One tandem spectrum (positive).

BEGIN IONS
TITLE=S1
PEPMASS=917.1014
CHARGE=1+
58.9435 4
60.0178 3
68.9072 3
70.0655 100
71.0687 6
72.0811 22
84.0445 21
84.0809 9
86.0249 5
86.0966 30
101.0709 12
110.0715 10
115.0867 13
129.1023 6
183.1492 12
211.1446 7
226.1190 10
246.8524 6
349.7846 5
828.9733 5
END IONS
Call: Fragments with one fitting formula: 129.1023 C6H13N2O+, 115.0867 C5H11N2O+, 110.0715 C5H8N3+, 101.0709 C4H9N2O+, 86.0966 C5H12N+, 84.0809 C5H10N+, 84.0445 C4H6NO+, 72.0811 C4H10N+, 70.0655 C4H8N+. Commonly read as 86.0966 (leucine or isoleucine immonium), 84.0445 (glutamate or glutamine fragment), 70.0655 (proline immonium), though other structures fit. RT 4.6 min.

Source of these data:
Source: Homo sapiens
Mass spectrometer: Q Exactive
Study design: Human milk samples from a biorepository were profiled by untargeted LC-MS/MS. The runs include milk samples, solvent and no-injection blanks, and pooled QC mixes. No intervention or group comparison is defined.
Material: human milk
